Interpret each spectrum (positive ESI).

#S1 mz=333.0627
strong (>30%): 257.1647 333.0625 [C12H14N4NaO4S+ (precursor)]
medium (5-30%): 99.0441 [C5H7O2+] 107.0857 [C8H11+] 109.0647 [C7H9O+] 119.0858 [C9H11+] 125.0963 [C8H13O+] 149.0598 [C9H9O2+] 258.1685 279.1954
ID: Composition C12H14N4NaO4S+; not identified further. Class: Benzene and substituted derivatives. This ion alone may not settle the call. (p = 0.91). RT 3.5 min.

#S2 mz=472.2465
strong (>30%): 73.0287 [C3H5O2+] 89.0597 [C4H9O2+] 133.0862 [C6H13O3+]
medium (5-30%): 58.0418 80.0546 87.0441 [C4H7O2+] 102.0676 124.0808 177.1123 [C8H17O4+] 180.1021 [C10H14NO2+]
ID: Best ion formula, uncertain: C23H39NO7P+. The call may need more than this one scan. (p = 0.53). RT 3.5 min.

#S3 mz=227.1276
strong (>30%): 90.9766 95.0855 [C7H11+] 135.1170 [C10H15+ loss of C2H4O4] 145.1013 [C11H13+ loss of CH6O4] 163.1116 [C11H15O+ loss of CH2O2 + H2O] 227.1277 [C12H19O4+ (precursor)]
medium (5-30%): 93.0699 [C7H9+] 107.0856 [C8H11+] 109.1013 [C8H13+] 121.1013 [C9H13+]
ID: C12H19O4+; most likely C12H18O4 as [M+H]+. No structure assigned. (p = 0.89). RT 3.6 min.

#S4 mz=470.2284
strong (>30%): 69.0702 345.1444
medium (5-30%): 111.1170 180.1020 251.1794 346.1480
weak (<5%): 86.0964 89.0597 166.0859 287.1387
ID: Ranked ion formulas (unconfirmed): C25H32N3O6+ (score 0.50, explains 88%). Small ions: 111.1170 C8H15+, 69.0702 C5H9+. RT 3.6 min.

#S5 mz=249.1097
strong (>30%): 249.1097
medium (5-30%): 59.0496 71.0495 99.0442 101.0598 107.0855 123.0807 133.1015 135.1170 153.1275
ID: Small ions: 153.1275 C10H17O+, 135.1170 C10H15+, 133.1015 C10H13+, 123.0807 C8H11O+, 107.0855 C8H11+, 101.0598 C5H9O2+, 99.0442 C5H7O2+, 71.0495 C4H7O+, 59.0496 C3H7O+. RT 3.6 min.

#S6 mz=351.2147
strong (>30%): 351.2139 [C18H32NaO5+ (precursor)]
medium (5-30%): 95.0855 [C7H11+] 99.0439 [C5H7O2+] 137.0598 [C8H9O2+] 217.0811
weak (<5%): 81.0699 [C6H9+] 121.1011 [C9H13+] 125.0961 [C8H13O+] 233.1277 333.2053 [C18H30NaO4+ loss of H2O]
ID: C18H32NaO5+; most likely C18H32O5 as [M+Na]+. No structure assigned. A better scan would help confirm this. (p = 0.76). RT 3.6 min.

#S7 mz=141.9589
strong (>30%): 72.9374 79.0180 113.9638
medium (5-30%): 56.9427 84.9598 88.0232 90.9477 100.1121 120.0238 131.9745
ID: Likely iron adduct ion: FeC3H4NO2+. (p = 0.97). RT 3.6 min.

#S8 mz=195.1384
strong (>30%): 121.1014 [C9H13+ loss of C3H6O2] 137.0964 [C9H13O+ loss of C3H6O] 177.1276 [C12H17O+ loss of H2O] 195.1385 [C12H19O2+ (precursor)]
medium (5-30%): 89.0598 93.0699 [C7H9+] 107.0856 [C8H11+ loss of C4H8O2] 119.0857 [C9H11+ loss of C3H8O2] 135.1170 [C10H15+ loss of C2H4O2] 149.1326 [C11H17+ loss of CH2O2]
ID: C12H19O2+; most likely C12H18O2 as [M+H]+. No structure assigned. (p = 0.81). RT 3.6 min.

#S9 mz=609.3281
strong (>30%): 180.1020 [C10H14NO2+] 303.1701 [C17H23N2O3+]
medium (5-30%): 124.0759 [C7H10NO+] 181.1054 304.1736
weak (<5%): 89.0597 164.0704 182.0815 317.1491
ID: Best ion formula, uncertain: C33H45N4O7+. Class: Tetrapyrroles and derivatives. (p = 0.87). RT 3.6 min.

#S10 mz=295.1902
strong (>30%): 157.0495 [C7H9O4+] 158.0529 209.1174 [C12H17O3+ loss of C5H10O]
medium (5-30%): 95.0855 [C7H11+] 121.1013 [C9H13+] 125.0601 [C7H9O2+] 127.1120 [C8H15O+] 191.1071 [C12H15O2+] 203.0919 295.1897 [C17H27O4+ (precursor)]
ID: C17H27O4+; most likely C17H26O4 as [M+H]+. No structure assigned. (p = 0.74). RT 3.7 min.

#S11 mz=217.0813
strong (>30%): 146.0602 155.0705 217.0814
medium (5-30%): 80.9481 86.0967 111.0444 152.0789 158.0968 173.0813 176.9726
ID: Small ions: 158.0968 C11H12N+, 111.0444 C6H7O2+, 86.0967 C5H12N+. Possible markers: 86.0967 (leucine or isoleucine immonium). RT 3.7 min.

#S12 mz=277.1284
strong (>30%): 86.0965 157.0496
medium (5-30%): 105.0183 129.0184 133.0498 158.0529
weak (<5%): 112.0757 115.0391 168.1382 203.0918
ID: Small ions: 133.0498 C5H9O4+, 129.0184 C5H5O4+, 105.0183 C3H5O4+, 86.0965 C5H12N+. Possible markers: 86.0965 (leucine or isoleucine immonium). RT 3.7 min.

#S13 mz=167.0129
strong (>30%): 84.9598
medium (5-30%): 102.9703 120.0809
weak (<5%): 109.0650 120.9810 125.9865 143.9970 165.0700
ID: Likely calcium adduct ion: CaC5H7N2O2+. (p = 0.86). RT 3.7 min.

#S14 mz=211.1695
strong (>30%): 99.0441 [C5H7O2+] 105.0336 133.1014 [C10H13+ loss of C3H10O2] 135.1171 [C10H15+ loss of C3H8O2] 149.0598 151.1118 [C10H15O+ loss of C3H8O] 175.1483 [C13H19+ loss of 2 H2O]
medium (5-30%): 107.0856 [C8H11+] 119.0857 147.1171 [C11H15+ loss of C2H8O2]
ID: C13H23O2+; most likely C13H22O2 as [M+H]+. No structure assigned. (p = 0.99). RT 3.7 min.

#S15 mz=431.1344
strong (>30%): 431.1343 [C20H25ClN2NaO5+ (precursor)]
medium (5-30%): 146.0271
weak (<5%): 90.9766 99.0441 [C5H7O2+] 107.0856 [C8H11+] 125.0963 [C8H13O+] 143.1069 [C8H15O2+] 165.0910 [C10H13O2+] 209.1168 [C12H17O3+] 211.1331 [C12H19O3+]
ID: Composition C20H25ClN2NaO5+; not identified further. This ion alone may not settle the call. (p = 0.95). RT 3.7 min.

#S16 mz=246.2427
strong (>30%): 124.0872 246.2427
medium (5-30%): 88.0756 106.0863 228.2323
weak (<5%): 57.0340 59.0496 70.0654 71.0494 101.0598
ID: Composition C14H32NO2+; not identified further. A better scan would help confirm this. RT 3.7 min.

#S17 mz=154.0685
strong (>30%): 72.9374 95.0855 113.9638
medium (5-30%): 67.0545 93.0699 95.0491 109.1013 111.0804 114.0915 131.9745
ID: Small ions: 95.0855 C7H11+, 93.0699 C7H9+, 67.0545 C5H7+. RT 3.7 min.

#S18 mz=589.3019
strong (>30%): 299.1389 [C17H19N2O3+] 333.1834 [C21H23N3O+•] 346.1912 [C22H24N3O+] 348.2069 [C22H26N3O+] 406.2122 [C24H28N3O3+] 464.2178 [C26H30N3O5+] 465.2237 466.2313
medium (5-30%): 89.0597 421.2361
ID: C33H41N4O6+; most likely C33H40N4O6 as [M+H]+. No structure assigned. Class: Tetrapyrroles and derivatives. (p = 0.75). RT 3.8 min.
Candidates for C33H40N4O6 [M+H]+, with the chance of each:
- 0.10 CC=C1C(=CC2=NC(=Cc3[nH]c(CC4NC(=O)C(CC)=C4C)c(C)c3CCC(=O)O)C(CCC(=O)O)=C2C)NC(=O)C1C (in silico)
- 0.90 none of these

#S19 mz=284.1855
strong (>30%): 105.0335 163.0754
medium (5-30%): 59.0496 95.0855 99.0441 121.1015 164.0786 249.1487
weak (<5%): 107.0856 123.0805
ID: C15H26NO4+; most likely C15H22O4 as [M+NH4]+. No structure assigned. Much of the strong signal is not assigned to this ion. RT 3.8 min.

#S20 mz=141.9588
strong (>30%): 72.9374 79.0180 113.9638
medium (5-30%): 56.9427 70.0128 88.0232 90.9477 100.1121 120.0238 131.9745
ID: Likely iron adduct ion: FeC3H4NO2+. (p = 0.97). RT 4.0 min.

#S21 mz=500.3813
strong (>30%): 59.0496 [C3H7O+] 117.0911 [C6H13O2+]
medium (5-30%): 57.0339 [C3H5O+] 89.0596 [C4H9O2+ (*COC(C)CO)] 175.1330 [C9H19O3+] 233.1748 [C12H25O4+]
weak (<5%): 99.0441 107.0856 109.1013 118.0946
ID: [M+NH4]+ of C24H50O9, probably PPG (8), CC(O)COC(C)COC(C)COC(C)COC(C)COC(C)COC(C)COC(C)CO. Class: Organooxygen compounds. (p = 0.70). RT 4.0 min.
Candidates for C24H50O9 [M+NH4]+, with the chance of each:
- 0.70 PPG (8), CC(O)COC(C)COC(C)COC(C)COC(C)COC(C)COC(C)COC(C)CO
- 0.06 CC(O)COC(C)COC(C)COC(C)COCC(C)OCC(C)OCC(C)OCC(C)O
- 0.24 none of these

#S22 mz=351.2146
strong (>30%): 351.2142 [C18H32NaO5+ (precursor)]
medium (5-30%): 90.9767 95.0855 [C7H11+] 99.0443 [C5H7O2+] 113.0964 [C7H13O+] 123.0809 [C8H11O+] 135.0811 [C9H11O+] 145.1016 [C11H13+] 333.2069
weak (<5%): 56.9844
ID: C18H32NaO5+; most likely C18H32O5 as [M+Na]+. No structure assigned. This ion alone may not settle the call. (p = 0.85). RT 4.0 min.

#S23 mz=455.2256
strong (>30%): 211.0943 [C9H16NaO4+] 267.1199 [C12H20NaO5+] 455.2251 [C21H36NaO9+ (precursor)]
medium (5-30%): 81.0700 [C6H9+] 95.0492 [C6H7O+] 95.0855 [C7H11+] 107.0855 [C8H11+] 125.0964 [C8H13O+] 189.1126 [C9H17O4+] 245.1387 [C12H21O5+]
ID: Best ion formula, uncertain: C21H36NaO9+. (p = 0.59). RT 4.0 min.

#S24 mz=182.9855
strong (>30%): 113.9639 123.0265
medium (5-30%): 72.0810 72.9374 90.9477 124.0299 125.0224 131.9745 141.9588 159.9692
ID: Reads as inorganic or metal-containing ion. (p = 0.80). RT 4.0 min.

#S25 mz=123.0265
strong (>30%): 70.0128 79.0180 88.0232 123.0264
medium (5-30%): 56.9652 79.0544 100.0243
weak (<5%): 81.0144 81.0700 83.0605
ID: Not annotated. RT 4.0 min.

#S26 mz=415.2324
strong (>30%): 97.1012 [C7H13+] 125.0963 [C8H13O+] 189.1125 [C9H17O4+] 227.1277 [C12H19O4+] 230.1209 242.1209 288.1267
medium (5-30%): 55.0547 [C4H7+] 83.0857 [C6H11+] 184.1155
ID: Composition C21H35O8+; not identified further. A better scan would help confirm this. (p = 0.91). RT 4.0 min.

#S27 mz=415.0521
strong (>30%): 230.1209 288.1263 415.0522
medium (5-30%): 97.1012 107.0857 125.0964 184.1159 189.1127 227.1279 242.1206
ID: Small ions: 125.0964 C8H13O+, 107.0857 C8H11+, 97.1012 C7H13+. RT 4.1 min.

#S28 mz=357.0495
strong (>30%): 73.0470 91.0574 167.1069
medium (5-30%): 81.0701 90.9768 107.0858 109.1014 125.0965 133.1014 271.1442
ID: Small ions: 133.1014 C10H13+, 125.0965 C8H13O+, 109.1014 C8H13+, 107.0858 C8H11+, 81.0701 C6H9+. RT 4.1 min.

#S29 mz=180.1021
strong (>30%): 123.0264 152.0707 [C8H10NO2+ loss of C2H4] 180.1021 [C10H14NO2+ (precursor)]
medium (5-30%): 111.0443 [C6H7O2+ loss of C4H7N] 111.9684 112.9668 123.0807 [C8H11O+ loss of C2H3NO] 137.0474 [C7H7NO2+•] 153.0741 165.0785 [C9H11NO2+•]
ID: Composition C10H14NO2+; not identified further. May be an in-source fragment. (p = 1.00). RT 4.1 min.

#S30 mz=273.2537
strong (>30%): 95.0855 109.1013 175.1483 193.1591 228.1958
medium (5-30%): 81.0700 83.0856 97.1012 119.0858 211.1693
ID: Ranked ion formulas (unconfirmed): C15H33N2O2+ (score 0.16, explains 73%). Neutral losses: C2H7N to 228.1958. Small ions: 109.1013 C8H13+, 97.1012 C7H13+, 95.0855 C7H11+, 83.0856 C6H11+, 81.0700 C6H9+. RT 4.1 min.

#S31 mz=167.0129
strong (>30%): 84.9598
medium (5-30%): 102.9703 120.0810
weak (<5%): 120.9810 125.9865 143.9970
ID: Likely calcium adduct ion: CaC5H7N2O2+. (p = 0.86). RT 4.2 min.

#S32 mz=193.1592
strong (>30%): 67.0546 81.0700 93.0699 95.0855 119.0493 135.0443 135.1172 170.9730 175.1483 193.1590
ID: Neutral losses: H2O to 175.1483. Small ions: 135.1172 C10H15+, 95.0855 C7H11+, 93.0699 C7H9+, 81.0700 C6H9+, 67.0546 C5H7+. RT 4.2 min.

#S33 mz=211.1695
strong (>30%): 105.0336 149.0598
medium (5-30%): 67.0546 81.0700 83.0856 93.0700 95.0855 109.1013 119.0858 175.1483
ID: C13H23O2+; most likely C13H22O2 as [M+H]+. No structure assigned. RT 4.2 min.

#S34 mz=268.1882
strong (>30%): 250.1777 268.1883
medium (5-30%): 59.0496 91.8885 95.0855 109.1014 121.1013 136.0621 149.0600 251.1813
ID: Ranked ion formulas (unconfirmed): C13H27NNaO3+ (score 0.21, explains 68%). Neutral losses: H2O to 250.1777. Small ions: 136.0621 C5H6N5+, 59.0496 C3H7O+. RT 4.2 min.
